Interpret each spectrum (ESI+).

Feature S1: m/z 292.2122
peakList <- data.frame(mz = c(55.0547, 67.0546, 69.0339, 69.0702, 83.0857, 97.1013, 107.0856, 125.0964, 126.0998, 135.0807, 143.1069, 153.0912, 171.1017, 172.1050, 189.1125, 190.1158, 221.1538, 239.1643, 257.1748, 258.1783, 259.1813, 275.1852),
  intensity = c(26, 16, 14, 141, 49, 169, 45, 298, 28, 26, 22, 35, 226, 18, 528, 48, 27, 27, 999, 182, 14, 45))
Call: [M+NH4]+ of C14H26O5; best candidate, uncertain: neopentyl glycol azelate, CC(C)(CO)COC(=O)CCCCCCCC(=O)O. Likely class: Hydroxy acids and derivatives. Confidence 0.54. tR 233 s.
Assigned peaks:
- m/z 275.1852 C14H27O5+
- m/z 257.1748 C14H25O4+
- m/z 189.1125 C9H17O4+
- m/z 125.0964 C8H13O+
- m/z 107.0856 C8H11+
- m/z 97.1013 C7H13+
- m/z 83.0857 C6H11+
- m/z 69.0702 C5H9+
Structure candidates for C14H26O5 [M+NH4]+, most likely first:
- neopentyl glycol azelate, CC(C)(CO)COC(=O)CCCCCCCC(=O)O, p=0.54
- 9-(5-hydroxypentoxy)-9-oxononanoic acid, O=C(O)CCCCCCCC(=O)OCCCCCO, p=0.04
- none of these, p=0.42

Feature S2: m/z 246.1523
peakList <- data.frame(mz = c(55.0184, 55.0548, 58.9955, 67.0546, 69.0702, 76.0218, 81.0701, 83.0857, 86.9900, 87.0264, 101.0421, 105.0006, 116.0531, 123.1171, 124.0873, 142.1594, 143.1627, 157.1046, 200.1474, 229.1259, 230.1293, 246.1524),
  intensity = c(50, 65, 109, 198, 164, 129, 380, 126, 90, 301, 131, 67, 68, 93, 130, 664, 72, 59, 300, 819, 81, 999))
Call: [M+H]+ of C12H23NO2S, probably 2-octyl-1,3-thiazolidine-4-carboxylic acid, CCCCCCCCC1NC(C(=O)O)CS1. Likely class: Carboxylic acids and derivatives. Confidence 0.70. tR 230 s.
Assigned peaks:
- m/z 246.1524 C12H24NO2S+ precursor
- m/z 229.1259 C12H21O2S+
- m/z 200.1474 C11H22NS+
- m/z 157.1046 C9H17S+
- m/z 142.1594 C9H20N+
- m/z 123.1171 C9H15+
- m/z 116.0531 C5H10NS+
- m/z 105.0006 C3H5O2S+
- m/z 101.0421 C5H9S+
- m/z 87.0264 C4H7S+
- m/z 86.9900 C3H3OS+
- m/z 83.0857 C6H11+
- m/z 81.0701 C6H9+
- m/z 76.0218 C2H6NS+
- m/z 69.0702 C5H9+
- m/z 67.0546 C5H7+
- m/z 58.9955 C2H3S+
- m/z 55.0548 C4H7+
- m/z 55.0184 C3H3O+
Structure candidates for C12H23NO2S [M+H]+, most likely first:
- 2-octyl-1,3-thiazolidine-4-carboxylic acid, CCCCCCCCC1NC(C(=O)O)CS1, p=0.70
- none of these, p=0.30

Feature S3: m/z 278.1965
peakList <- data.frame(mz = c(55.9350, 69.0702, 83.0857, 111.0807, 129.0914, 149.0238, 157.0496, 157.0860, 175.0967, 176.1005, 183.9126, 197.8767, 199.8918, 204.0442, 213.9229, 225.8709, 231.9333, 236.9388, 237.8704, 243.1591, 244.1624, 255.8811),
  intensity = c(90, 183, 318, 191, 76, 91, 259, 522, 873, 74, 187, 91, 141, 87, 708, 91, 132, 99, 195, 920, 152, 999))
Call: Ion formula C13H28NO5+; adduct and structure open. This scan alone may not settle the call. Some main peaks are unassigned, so the spectrum may be mixed. tR 216 s.

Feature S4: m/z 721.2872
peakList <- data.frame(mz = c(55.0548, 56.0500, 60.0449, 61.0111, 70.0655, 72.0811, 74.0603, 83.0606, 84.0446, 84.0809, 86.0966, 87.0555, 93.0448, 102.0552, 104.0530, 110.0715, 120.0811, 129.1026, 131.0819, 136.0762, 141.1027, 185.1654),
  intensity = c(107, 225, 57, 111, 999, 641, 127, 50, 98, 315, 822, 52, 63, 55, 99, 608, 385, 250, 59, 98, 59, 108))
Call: Tentative formulas, best first: C40H41N4O9+, score 0.11. Small ions: 141.1027 C7H13N2O+, 136.0762 C8H10NO+, 131.0819 C5H11N2O2+, 129.1026 C6H13N2O+, 120.0811 C8H10N+, 110.0715 C5H8N3+, 102.0552 C4H8NO2+, 93.0448 C5H5N2+, 87.0555 C3H7N2O+, 86.0966 C5H12N+, 84.0809 C5H10N+, 84.0446 C4H6NO+, 83.0606 C4H7N2+, 74.0603 C3H8NO+, 72.0811 C4H10N+, 70.0655 C4H8N+, 60.0449 C2H6NO+, 56.0500 C3H6N+, 55.0548 C4H7+. Possible markers: 120.0811 (phenylalanine immonium), 110.0715 (histidine immonium), 86.0966 (leucine or isoleucine immonium). tR 231 s.

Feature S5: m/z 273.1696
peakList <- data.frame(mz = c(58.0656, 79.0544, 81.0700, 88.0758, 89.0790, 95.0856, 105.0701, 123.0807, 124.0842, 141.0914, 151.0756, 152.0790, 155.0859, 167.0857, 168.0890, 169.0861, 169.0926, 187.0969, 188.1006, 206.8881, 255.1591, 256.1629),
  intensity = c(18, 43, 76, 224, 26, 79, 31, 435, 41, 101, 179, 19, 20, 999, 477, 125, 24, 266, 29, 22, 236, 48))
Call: Ion formula C14H25O5+; adduct and structure open. This scan alone may not settle the call. Some main peaks are unassigned, so the spectrum may be mixed. tR 212 s.

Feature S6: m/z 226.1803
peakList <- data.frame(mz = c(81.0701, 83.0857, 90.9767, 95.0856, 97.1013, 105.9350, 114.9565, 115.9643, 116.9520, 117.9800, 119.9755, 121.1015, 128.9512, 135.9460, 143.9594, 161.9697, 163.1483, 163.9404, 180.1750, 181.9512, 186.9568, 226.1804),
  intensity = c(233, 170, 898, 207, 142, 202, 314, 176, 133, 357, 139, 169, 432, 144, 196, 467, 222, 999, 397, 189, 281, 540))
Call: Ion formula probably C13H24NO2+. This scan alone may not settle the call. Some main peaks are unassigned, so the spectrum may be mixed. tR 229 s.

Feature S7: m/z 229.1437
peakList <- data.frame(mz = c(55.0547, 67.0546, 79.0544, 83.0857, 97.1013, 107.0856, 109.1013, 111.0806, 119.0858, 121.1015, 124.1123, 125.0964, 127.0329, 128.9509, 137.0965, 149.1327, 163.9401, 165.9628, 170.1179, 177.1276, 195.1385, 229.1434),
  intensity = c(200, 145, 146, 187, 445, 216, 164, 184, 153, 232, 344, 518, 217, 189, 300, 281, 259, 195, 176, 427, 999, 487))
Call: Ion formula C12H21O4+; adduct and structure open. Confidence 0.99. tR 215 s.
Assigned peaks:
- m/z 229.1434 C12H21O4+ precursor
- m/z 149.1327 C11H17+
- m/z 137.0965 C9H13O+
- m/z 125.0964 C8H13O+
- m/z 121.1015 C9H13+
- m/z 119.0858 C9H11+
- m/z 111.0806 C7H11O+
- m/z 109.1013 C8H13+
- m/z 107.0856 C8H11+
- m/z 97.1013 C7H13+
- m/z 83.0857 C6H11+
- m/z 79.0544 C6H7+
- m/z 67.0546 C5H7+
- m/z 55.0547 C4H7+

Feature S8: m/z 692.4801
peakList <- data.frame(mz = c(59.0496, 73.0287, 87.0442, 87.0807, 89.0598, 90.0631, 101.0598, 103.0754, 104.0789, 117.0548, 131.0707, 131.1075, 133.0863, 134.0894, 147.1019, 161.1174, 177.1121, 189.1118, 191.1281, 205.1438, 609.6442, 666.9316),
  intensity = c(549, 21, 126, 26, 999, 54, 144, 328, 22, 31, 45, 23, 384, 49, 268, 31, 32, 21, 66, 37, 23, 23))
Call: Ion C32H70NO14+, likely [M+NH4]+ of C32H66O14; structure open. Likely class: Organooxygen compounds. Confidence 0.78. tR 214 s.
Assigned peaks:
- m/z 191.1281 C9H19O4+
- m/z 147.1019 C7H15O3+
- m/z 133.0863 C6H13O3+
- m/z 131.0707 C6H11O3+
- m/z 103.0754 C5H11O2+
- m/z 101.0598 C5H9O2+
- m/z 89.0598 C4H9O2+
- m/z 87.0442 C4H7O2+
- m/z 59.0496 C3H7O+

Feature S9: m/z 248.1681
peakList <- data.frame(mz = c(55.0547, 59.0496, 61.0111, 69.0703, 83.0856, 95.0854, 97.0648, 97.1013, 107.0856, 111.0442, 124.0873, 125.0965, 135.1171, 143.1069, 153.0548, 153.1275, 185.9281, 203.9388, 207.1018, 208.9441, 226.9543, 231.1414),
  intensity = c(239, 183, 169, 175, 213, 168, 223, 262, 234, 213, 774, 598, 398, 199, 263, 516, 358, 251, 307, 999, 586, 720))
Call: Ion formula C12H26NO2S+; adduct and structure open. This scan alone may not settle the call. Confidence 0.91. tR 218 s.
Assigned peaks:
- m/z 231.1414 C12H23O2S+
- m/z 153.1275 C10H17O+
- m/z 143.1069 C8H15O2+
- m/z 135.1171 C10H15+
- m/z 125.0965 C8H13O+
- m/z 111.0442 C6H7O2+
- m/z 107.0856 C8H11+
- m/z 97.1013 C7H13+
- m/z 97.0648 C6H9O+
- m/z 95.0854 C7H11+
- m/z 83.0856 C6H11+
- m/z 69.0703 C5H9+
- m/z 61.0111 C2H5S+
- m/z 59.0496 C3H7O+
- m/z 55.0547 C4H7+

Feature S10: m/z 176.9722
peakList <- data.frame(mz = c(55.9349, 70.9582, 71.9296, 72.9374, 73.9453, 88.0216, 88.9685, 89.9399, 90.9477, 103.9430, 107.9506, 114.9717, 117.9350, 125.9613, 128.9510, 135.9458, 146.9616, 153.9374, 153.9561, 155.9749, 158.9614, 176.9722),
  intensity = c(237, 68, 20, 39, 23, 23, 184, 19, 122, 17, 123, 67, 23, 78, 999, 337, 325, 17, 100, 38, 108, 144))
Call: Reads as inorganic or metal-containing ion. Confidence 0.80. tR 212 s.

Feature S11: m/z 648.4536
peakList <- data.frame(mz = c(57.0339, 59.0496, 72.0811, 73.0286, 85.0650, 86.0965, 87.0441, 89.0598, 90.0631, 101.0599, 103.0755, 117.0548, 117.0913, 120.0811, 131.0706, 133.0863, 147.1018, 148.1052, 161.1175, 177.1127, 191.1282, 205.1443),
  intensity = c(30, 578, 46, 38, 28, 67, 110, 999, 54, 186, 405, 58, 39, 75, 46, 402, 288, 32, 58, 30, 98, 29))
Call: Ion C30H66NO13+, likely [M+NH4]+ of C30H62O13; structure open. Likely class: Organooxygen compounds. Confidence 0.85. tR 213 s.
Assigned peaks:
- m/z 191.1282 C9H19O4+
- m/z 161.1175 C8H17O3+
- m/z 147.1018 C7H15O3+
- m/z 133.0863 C6H13O3+
- m/z 131.0706 C6H11O3+
- m/z 117.0548 C5H9O3+
- m/z 103.0755 C5H11O2+
- m/z 101.0599 C5H9O2+
- m/z 89.0598 C4H9O2+
- m/z 87.0441 C4H7O2+
- m/z 59.0496 C3H7O+

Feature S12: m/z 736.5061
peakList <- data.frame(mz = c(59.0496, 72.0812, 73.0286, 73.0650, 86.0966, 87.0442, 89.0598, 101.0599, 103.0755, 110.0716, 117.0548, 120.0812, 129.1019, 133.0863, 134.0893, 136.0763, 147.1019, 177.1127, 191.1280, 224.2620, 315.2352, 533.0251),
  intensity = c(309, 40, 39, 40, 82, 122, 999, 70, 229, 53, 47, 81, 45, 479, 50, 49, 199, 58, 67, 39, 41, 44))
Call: Small ions: 147.1019 C7H15O3+, 133.0863 C6H13O3+, 120.0812 C8H10N+, 110.0716 C5H8N3+, 103.0755 C5H11O2+, 101.0599 C5H9O2+, 89.0598 C4H9O2+, 87.0442 C4H7O2+, 86.0966 C5H12N+, 59.0496 C3H7O+. Possible markers: 133.0863 (polyethylene glycol unit), 89.0598 (polyethylene glycol unit). tR 217 s.

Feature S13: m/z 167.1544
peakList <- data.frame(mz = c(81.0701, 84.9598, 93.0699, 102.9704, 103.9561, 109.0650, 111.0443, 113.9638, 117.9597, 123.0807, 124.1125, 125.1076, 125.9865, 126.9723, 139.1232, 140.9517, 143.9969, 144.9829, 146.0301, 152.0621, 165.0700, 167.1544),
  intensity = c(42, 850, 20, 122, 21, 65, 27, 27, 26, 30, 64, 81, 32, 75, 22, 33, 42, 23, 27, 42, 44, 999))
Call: Ion formula probably C10H19N2+. This spectrum alone may not be enough to confirm it. tR 217 s.

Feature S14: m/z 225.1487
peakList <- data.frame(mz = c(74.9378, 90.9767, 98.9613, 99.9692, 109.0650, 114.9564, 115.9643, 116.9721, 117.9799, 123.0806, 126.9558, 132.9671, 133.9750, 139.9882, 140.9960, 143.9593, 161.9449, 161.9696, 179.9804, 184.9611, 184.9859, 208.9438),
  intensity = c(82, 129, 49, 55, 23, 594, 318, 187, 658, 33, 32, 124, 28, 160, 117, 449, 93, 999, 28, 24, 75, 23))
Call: Ion formula C13H21O3+; adduct and structure open. This scan alone may not settle the call. Some main peaks are unassigned, so the spectrum may be mixed. tR 216 s.

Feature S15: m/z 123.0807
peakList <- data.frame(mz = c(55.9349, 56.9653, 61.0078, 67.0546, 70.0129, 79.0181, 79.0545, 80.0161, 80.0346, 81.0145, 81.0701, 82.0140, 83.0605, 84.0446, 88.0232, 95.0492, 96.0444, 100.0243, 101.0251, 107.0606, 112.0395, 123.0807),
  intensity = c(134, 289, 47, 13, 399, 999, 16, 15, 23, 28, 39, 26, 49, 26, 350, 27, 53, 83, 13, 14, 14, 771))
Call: Ion C8H11O+, likely [M+H]+ of C8H10O; structure open. tR 213 s.

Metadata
Source: Homo sapiens
Mass spectrometer: Q Exactive
Study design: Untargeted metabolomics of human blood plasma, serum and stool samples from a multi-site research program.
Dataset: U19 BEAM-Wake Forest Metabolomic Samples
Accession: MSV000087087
